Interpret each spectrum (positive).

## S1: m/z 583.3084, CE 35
70.066 100 (C4H8N+), 86.061 75 (C4H8NO+), 86.097 46 (C5H12N+), 120.081 30 (C8H10N+), 136.076 27 (C8H10NO+),
143.082 24 (C6H11N2O2+), 171.076 36 (C7H11N2O3+), 217.134 17 (C13H17N2O+), 245.113 18 (C10H17N2O5+), 302.171 54 (C13H24N3O5+)
Call: Likely formula C26H42N6O9 ([M+H]+, ion C26H43N6O9+). Confidence 0.83.

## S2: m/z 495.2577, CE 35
70.066 100 (C4H8N+), 86.097 21 (C5H12N+), 120.081 40 (C8H10N+), 138.053 14 (C5H9NNaO2+), 188.068 12 (C9H11NNaO2+),
207.113 53 (C11H15N2O2+), 229.155 30 (C11H21N2O3+), 285.121 46 (C14H18N2NaO3+), 382.173 83 (C19H25N3NaO4+), 495.258 87 (C25H36N4NaO5+ (precursor))
Call: Likely formula C25H36N4O5 ([M+Na]+, ion C25H36N4NaO5+). Likely class: Polypeptides. Another ion of the same compound would help confirm this. Confidence 0.88.

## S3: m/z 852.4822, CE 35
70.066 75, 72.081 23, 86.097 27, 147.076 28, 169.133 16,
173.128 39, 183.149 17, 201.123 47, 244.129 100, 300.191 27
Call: Low-mass fragments fit 173.128 C8H17N2O2+, 169.133 C9H17N2O+, 147.076 C5H11N2O3+, 86.097 C5H12N+. Often a marker: 86.097 (leucine or isoleucine immonium); isomers are possible.

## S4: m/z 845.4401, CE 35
70.066 100 (C4H8N+), 120.081 15 (C8H10N+), 159.113 18 (C7H15N2O2+), 187.108 14 (C8H15N2O3+), 199.108 33 (C9H15N2O3+),
217.134 30 (C13H17N2O+), 227.102 47 (C10H15N2O4+), 229.118 16 (C10H17N2O4+), 245.130 11, 344.181 65 (C13H24N6O5+•)
Call: Likely formula C40H60N8O12 ([M+H]+, ion C40H61N8O12+). Confidence 0.81.

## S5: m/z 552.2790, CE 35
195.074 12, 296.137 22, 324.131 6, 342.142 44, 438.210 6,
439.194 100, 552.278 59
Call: Likely formula C27H39N5O6 ([M+Na]+, ion C27H39N5NaO6+).

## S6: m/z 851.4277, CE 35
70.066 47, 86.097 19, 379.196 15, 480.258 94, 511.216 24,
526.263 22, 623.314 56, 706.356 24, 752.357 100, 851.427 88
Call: Low-mass fragments fit 86.097 C5H12N+. Often a marker: 86.097 (leucine or isoleucine immonium); isomers are possible.

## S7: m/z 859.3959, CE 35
70.066 68 (C4H8N+), 86.097 24 (C5H12N+), 120.081 10 (C8H10N+), 199.108 10, 227.103 11,
344.183 15, 520.252 17, 619.320 44, 760.325 31, 859.395 100 (C38H60KN8O12+ (precursor))
Call: Likely formula C38H60N8O12 ([M+K]+, ion C38H60KN8O12+). Likely class: Polypeptides. Another ion of the same compound would help confirm this. Confidence 0.82.

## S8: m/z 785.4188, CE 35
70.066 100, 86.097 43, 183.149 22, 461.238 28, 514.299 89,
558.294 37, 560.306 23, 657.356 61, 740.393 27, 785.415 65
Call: Low-mass fragments fit 86.097 C5H12N+. Often a marker: 86.097 (leucine or isoleucine immonium); isomers are possible.

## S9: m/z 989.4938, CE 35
70.066 62 (C4H8N+), 86.097 11 (C5H12N+), 120.081 20 (C8H10N+), 167.081 17 (C8H11N2O2+), 207.113 52 (C11H15N2O2+),
212.103 41 (C9H14N3O3+), 229.155 100 (C11H21N2O3+), 235.108 18 (C12H15N2O3+), 437.166 12, 440.250 17
Call: Ion formula probably C45H69N10O15+. Confidence 0.81.

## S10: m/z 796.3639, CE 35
70.066 49 (C4H8N+), 72.082 10 (C4H10N+), 84.081 10 (C5H10N+), 86.097 24 (C5H12N+), 120.081 10 (C8H10N+),
425.190 12, 568.248 24 (C33H39KNO5+), 651.289 9 (C28H46KN5O10+•), 697.295 81 (C32H46KN6O9+ (C5H9NO lost)), 796.363 100 (C37H55KN7O10+ (precursor))
Call: Likely formula C37H55N7O10 ([M+K]+, ion C37H55KN7O10+). Likely class: Carboxylic acids and derivatives. Another ion of the same compound would help confirm this. Confidence 0.83.

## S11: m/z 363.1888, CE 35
203.115 34 (C10H16N2NaO+), 204.100 17 (C10H15NNaO2+), 221.126 13 (C10H18N2NaO2+), 222.110 5 (C10H17NNaO3+), 249.120 8 (C11H18N2NaO3+),
345.178 100 (C17H26N2NaO4+ (H2O lost)), 363.189 36 (C17H28N2NaO5+ (precursor))
Call: Ion formula probably C17H28N2NaO5+. Confidence 0.83.

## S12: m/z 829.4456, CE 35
70.066 100 (C4H8N+), 143.118 16 (C7H15N2O+), 169.097 16 (C8H13N2O2+), 171.113 18 (C8H15N2O2+), 199.108 39 (C9H15N2O3+),
217.134 36 (C13H17N2O+), 227.102 58 (C10H15N2O4+), 229.118 22 (C10H17N2O4+), 245.128 16 (C14H17N2O2+), 344.181 80 (C15H26N3O6+)
Call: Ion formula probably C40H61N8O11+. Confidence 0.53.

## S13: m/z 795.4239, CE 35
70.066 87 (C4H8N+), 86.097 100 (C5H12N+), 102.055 34 (C4H8NO2+), 133.061 11 (C4H9N2O3+), 197.128 37 (C10H17N2O2+),
213.087 14 (C9H13N2O4+), 225.123 18 (C11H17N2O3+), 230.113 76 (C9H16N3O4+), 354.166 33 (C16H24N3O6+), 439.255 13
Call: Likely formula C36H58N8O12 ([M+H]+, ion C36H59N8O12+). Confidence 0.89.

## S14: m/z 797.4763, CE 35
70.066 100 (C4H8N+), 84.045 18 (C4H6NO+), 86.097 54 (C5H12N+), 101.071 26 (C4H9N2O+), 102.055 17 (C4H8NO2+),
115.087 18 (C5H11N2O+), 197.128 27 (C10H17N2O2+), 226.118 59 (C10H16N3O3+), 339.203 18, 468.245 18
Call: Likely formula C37H64N8O11 ([M+H]+, ion C37H65N8O11+). Confidence 0.84.

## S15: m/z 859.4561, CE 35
70.066 100 (C4H8N+), 120.081 15 (C8H10N+), 173.128 29 (C8H17N2O2+), 199.108 40 (C9H15N2O3+), 201.123 18 (C9H17N2O3+),
217.134 35 (C13H17N2O+), 227.102 56 (C10H15N2O4+), 229.118 22 (C10H17N2O4+), 245.131 15, 344.181 87 (C15H26N3O6+)
Call: Likely formula C41H62N8O12 ([M+H]+, ion C41H63N8O12+). Confidence 0.83.

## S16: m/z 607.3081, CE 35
70.066 100 (C4H8N+), 84.045 8 (C4H6NO+), 86.097 16 (C5H12N+), 169.133 84 (C9H17N2O+), 197.128 12 (C10H17N2O2+),
253.155 6 (C13H21N2O3+), 292.129 9 (C14H18N3O4+), 338.134 21 (C15H20N3O6+), 409.207 12, 437.203 6 (C20H29N4O7+)
Call: Ion formula probably C28H43N6O9+. Confidence 0.77.

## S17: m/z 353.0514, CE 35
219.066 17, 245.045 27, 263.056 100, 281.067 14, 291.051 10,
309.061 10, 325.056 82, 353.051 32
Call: Losses from the precursor: CO to 325.056, CO2 to 309.061. Tentative formulas, best first: C12H15N2NaO7P+ (score 0.27, explains 100%).

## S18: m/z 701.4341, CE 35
70.066 87 (C4H8N+), 86.097 19 (C5H12N+), 95.061 22 (C5H7N2+), 122.071 50 (C6H8N3+), 183.149 30 (C10H19N2O+),
211.144 11 (C11H19N2O2+), 229.155 100 (C11H21N2O3+), 235.155 49, 263.150 93, 473.286 12 (C21H39N5O7+•)
Call: Likely formula C35H56N8O7 ([M+H]+, ion C35H57N8O7+). Confidence 0.73.

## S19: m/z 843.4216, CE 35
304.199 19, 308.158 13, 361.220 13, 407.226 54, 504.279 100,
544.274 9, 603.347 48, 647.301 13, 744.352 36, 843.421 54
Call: Ion formula probably C38H60N8NaO12+. Confidence 0.58.
Chance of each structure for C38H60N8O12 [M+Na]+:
  CC(C)CC(NC(=O)C(NC(=O)C1CCCN1C(=O)C(CCC(=O)O)NC(=O)C1CCC(=O)N1)C(C)C)C(=O)NCC(=O)N1CCCC1C(=O)NC(C(=O)O)C(C)C (in silico): 0.10
  something else: 0.90

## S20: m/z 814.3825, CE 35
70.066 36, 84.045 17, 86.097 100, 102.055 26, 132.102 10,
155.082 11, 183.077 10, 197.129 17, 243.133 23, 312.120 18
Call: Low-mass fragments fit 155.082 C7H11N2O2+, 132.102 C6H14NO2+, 102.055 C4H8NO2+, 86.097 C5H12N+, 84.045 C4H6NO+. Often a marker: 86.097 (leucine or isoleucine immonium), 84.045 (glutamate or glutamine fragment); isomers are possible.

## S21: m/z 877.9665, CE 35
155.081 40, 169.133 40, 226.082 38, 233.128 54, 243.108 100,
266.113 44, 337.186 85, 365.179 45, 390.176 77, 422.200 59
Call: Low-mass fragments fit 155.081 C7H11N2O2+.

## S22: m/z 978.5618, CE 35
70.066 100 (C4H8N+), 86.097 17 (C5H12N+), 115.087 25 (C5H11N2O+), 198.124 13 (C9H16N3O2+), 226.118 72 (C10H16N3O3+),
229.155 67 (C11H21N2O3+), 326.207 82 (C16H28N3O4+), 340.161 62, 425.251 16, 453.245 32
Call: Likely formula C45H75N11O13 ([M+H]+, ion C45H76N11O13+). Confidence 0.73.

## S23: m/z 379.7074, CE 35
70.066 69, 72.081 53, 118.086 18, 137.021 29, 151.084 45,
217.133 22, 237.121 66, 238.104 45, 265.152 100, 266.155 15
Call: Low-mass fragments fit 118.086 C5H12NO2+.

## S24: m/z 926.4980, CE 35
70.066 92 (C4H8N+), 120.081 100 (C8H10N+), 126.055 27 (C6H8NO2+), 195.113 25 (C10H15N2O2+), 217.133 73 (C13H17N2O+),
245.128 64 (C14H17N2O2+), 342.181 52 (C19H24N3O3+), 427.270 28, 455.265 39, 583.323 50
Call: Tentatively CCC(C)C(NC(=O)C(Cc1ccccc1)NC(=O)C1CCCN1C(=O)C1CCCN1C(=O)C(N)C(C)C)C(=O)NC(CCC(N)=O)C(=O)N1CCCC1C(=O)NC(CCC(=O)O)C(=O)O or a related isomer (C45H67N9O12, [M+H]+). Confidence 0.50.

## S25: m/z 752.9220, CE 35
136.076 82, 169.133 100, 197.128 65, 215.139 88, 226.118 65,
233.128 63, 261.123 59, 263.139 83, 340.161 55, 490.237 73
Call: Low-mass fragments fit 169.133 C9H17N2O+, 136.076 C8H10NO+. Often a marker: 136.076 (tyrosine immonium); isomers are possible.

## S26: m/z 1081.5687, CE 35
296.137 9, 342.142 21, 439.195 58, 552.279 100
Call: Ion formula probably C54H78N10NaO12+. Much of the strong signal is not assigned to this ion.

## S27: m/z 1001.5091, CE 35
70.066 100 (C4H8N+), 120.081 23 (C8H10N+), 136.076 29 (C8H10NO+), 155.081 74 (C7H11N2O2+), 183.149 64 (C10H19N2O+),
230.113 48 (C9H16N3O4+), 252.134 24 (C12H18N3O3+), 337.223 66, 365.218 40, 594.324 34
Call: Tentatively CCC(C)C(NC(=O)C1CCCN1C(=O)CNC(=O)C1CCCN1C(=O)C(Cc1ccccc1)NC(=O)C1CCCN1C(=O)C(N)Cc1ccc(O)cc1)C(=O)N1CCCC1C(=O)NC(CC(N)=O)C(=O)O or a related isomer (C50H68N10O12, [M+H]+). Confidence 0.51.
Chance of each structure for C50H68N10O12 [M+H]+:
  CCC(C)C(NC(=O)C1CCCN1C(=O)CNC(=O)C1CCCN1C(=O)C(Cc1ccccc1)NC(=O)C1CCCN1C(=O)C(N)Cc1ccc(O)cc1)C(=O)N1CCCC1C(=O)NC(CC(N)=O)C(=O)O: 0.41
  something else: 0.59

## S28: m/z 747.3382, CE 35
70.066 100 (C4H8N+), 84.081 11 (C5H10N+), 86.097 7 (C5H12N+), 129.102 14 (C6H13N2O+), 130.086 6 (C6H12NO2+),
147.113 12 (C6H15N2O2+), 226.155 7 (C11H20N3O2+), 232.064 8 (C9H14NO4S+), 244.165 31 (C11H22N3O3+), 357.111 11
Call: Ion formula probably C35H51N6O10S+. Confidence 0.59.

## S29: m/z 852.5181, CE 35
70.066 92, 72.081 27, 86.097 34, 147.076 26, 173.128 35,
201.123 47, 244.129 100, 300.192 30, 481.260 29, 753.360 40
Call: Low-mass fragments fit 173.128 C8H17N2O2+, 147.076 C5H11N2O3+, 86.097 C5H12N+. Often a marker: 86.097 (leucine or isoleucine immonium); isomers are possible.

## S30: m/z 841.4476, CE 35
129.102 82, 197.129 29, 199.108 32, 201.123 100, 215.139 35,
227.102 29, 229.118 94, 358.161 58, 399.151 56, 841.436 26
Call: Low-mass fragments fit 129.102 C6H13N2O+.

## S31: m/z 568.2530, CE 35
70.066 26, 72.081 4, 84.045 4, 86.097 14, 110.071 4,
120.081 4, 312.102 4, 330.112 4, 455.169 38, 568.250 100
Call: Low-mass fragments fit 120.081 C8H10N+, 110.071 C5H8N3+, 84.045 C4H6NO+, 72.081 C4H10N+.

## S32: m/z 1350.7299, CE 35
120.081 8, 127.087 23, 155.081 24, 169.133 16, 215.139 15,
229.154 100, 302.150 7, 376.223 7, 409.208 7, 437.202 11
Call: Low-mass fragments fit 169.133 C9H17N2O+, 155.081 C7H11N2O2+, 127.087 C6H11N2O+, 120.081 C8H10N+.

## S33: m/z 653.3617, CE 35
70.066 100 (C4H8N+), 84.045 9 (C4H6NO+), 86.097 23 (C5H12N+), 101.071 9 (C4H9N2O+), 115.087 37 (C5H11N2O+),
198.124 15 (C9H16N3O2+), 226.118 61 (C10H16N3O3+), 243.109 8 (C9H15N4O4+), 340.161 42, 453.245 10 (C20H33N6O6+)
Call: Likely formula C29H48N8O9 ([M+H]+, ion C29H49N8O9+). Confidence 0.88.

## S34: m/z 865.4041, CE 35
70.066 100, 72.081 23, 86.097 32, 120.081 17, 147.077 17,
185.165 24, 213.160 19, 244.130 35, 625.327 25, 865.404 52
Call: Low-mass fragments fit 120.081 C8H10N+, 86.097 C5H12N+. Often a marker: 120.081 (phenylalanine immonium), 86.097 (leucine or isoleucine immonium); isomers are possible.
